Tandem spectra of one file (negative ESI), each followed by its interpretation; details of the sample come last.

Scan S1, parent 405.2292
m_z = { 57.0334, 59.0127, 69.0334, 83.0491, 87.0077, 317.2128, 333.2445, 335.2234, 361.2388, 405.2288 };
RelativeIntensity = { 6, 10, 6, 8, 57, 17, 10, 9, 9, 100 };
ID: Formula candidates: C24H29N4O2- (score 0.09, explains 69%). CE 27.5.

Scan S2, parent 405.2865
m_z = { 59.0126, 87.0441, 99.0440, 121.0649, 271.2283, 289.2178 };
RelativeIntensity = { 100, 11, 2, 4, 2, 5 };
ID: Formula candidates: C22H37N4O3- (score 0.40, explains 95%). CE 27.5.

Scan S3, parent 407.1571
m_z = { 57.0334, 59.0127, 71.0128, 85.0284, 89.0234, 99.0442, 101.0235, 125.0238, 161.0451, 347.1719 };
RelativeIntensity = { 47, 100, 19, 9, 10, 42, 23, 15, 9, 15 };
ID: Formula candidates: C18H23N4O7- (score 0.36, explains 95%). CE 27.5.

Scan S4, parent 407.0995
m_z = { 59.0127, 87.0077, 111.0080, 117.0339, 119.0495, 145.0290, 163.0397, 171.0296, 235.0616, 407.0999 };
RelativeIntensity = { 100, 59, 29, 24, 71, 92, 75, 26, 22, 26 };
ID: Reads as metal adduct ion. Confidence 0.55. CE 27.5.

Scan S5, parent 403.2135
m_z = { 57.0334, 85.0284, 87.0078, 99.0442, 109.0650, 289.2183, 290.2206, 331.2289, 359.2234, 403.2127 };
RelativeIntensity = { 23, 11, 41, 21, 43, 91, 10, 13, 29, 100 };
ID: Tentative composition C23H31O6-. CE 27.5.

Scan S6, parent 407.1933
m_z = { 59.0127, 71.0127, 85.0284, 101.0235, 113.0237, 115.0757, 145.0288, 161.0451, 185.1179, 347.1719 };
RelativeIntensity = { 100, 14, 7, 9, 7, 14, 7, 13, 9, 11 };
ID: Precursor loses C2H4O2 to 347.1719. Formula candidates: C19H27N4O6- (score 0.36, explains 94%). CE 27.5.

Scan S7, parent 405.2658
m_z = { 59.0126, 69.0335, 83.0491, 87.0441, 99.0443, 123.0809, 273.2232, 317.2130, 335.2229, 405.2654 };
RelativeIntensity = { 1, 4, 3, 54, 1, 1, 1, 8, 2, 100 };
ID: Formula candidates: C25H33N4O- (score 0.44, explains 68%). CE 27.5.

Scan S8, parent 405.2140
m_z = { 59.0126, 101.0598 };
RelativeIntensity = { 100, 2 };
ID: Formula candidates: C20H29N4O5- (score 0.19, explains 81%). CE 27.5.

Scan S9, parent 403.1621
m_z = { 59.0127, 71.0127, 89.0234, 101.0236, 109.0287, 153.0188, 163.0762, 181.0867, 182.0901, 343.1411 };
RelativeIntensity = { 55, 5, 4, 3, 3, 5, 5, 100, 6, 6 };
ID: Formula candidates: C20H24FN4O2S- (score 0.76, explains 95%); C19H23N4O6- (score 0.24, explains 86%). If right, neutral C20H25FN4O2S, [M-H]-. If C20H24FN4O2S-: peaks explained: 343.1411 C18H20FN4S-, 163.0762 C10H11O2-, 153.0188 C8H6FS-. CE 27.5.

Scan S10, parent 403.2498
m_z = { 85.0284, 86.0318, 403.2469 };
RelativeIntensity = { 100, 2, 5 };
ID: Tentative composition C24H35O5-. CE 27.5.

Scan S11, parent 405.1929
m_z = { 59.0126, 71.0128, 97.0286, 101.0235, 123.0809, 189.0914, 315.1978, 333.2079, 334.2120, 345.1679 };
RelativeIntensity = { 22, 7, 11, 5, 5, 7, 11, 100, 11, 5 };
label = ["", "", "", "", "C8H11O-", "", "C20H27O3- loss of C2H2O4", "C20H29O4- loss of C2O3", "", ""]
ID: Tentative composition C22H29O7-. Confidence 0.82. CE 27.5.

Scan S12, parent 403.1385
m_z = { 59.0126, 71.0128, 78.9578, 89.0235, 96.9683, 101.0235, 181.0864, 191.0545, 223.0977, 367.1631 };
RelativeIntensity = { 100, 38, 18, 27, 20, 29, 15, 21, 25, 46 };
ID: Precursor loses HCl to 367.1631. CE 27.5.

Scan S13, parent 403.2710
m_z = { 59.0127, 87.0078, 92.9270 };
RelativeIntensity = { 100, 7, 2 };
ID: Formula candidates: C22H35N4O3- (score 0.26, explains 75%). CE 27.5.

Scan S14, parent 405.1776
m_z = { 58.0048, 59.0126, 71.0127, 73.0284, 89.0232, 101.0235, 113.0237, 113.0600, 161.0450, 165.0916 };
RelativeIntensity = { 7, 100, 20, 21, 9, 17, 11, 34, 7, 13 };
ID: Formula candidates: C20H26FN4O2S- (score 0.72, explains 98%); C19H25N4O6- (score 0.28, explains 98%). If right, neutral C20H27FN4O2S, [M-H]-. If C20H26FN4O2S-: peaks explained: 165.0916 C10H13O2-, 161.0450 C7H10FOS-. CE 27.5.

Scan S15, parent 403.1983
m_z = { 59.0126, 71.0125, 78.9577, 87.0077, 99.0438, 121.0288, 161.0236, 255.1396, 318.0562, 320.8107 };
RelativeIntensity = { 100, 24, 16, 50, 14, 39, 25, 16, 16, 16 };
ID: Formula candidates: C20H27N4O5- (score 0.27, explains 72%). CE 27.5.

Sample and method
Source given for the study: Solidago canadensis
Instrument: Q Exactive
Dataset: Reference metabolome of Solidago canadensis, several tissues, redundant spectra removed
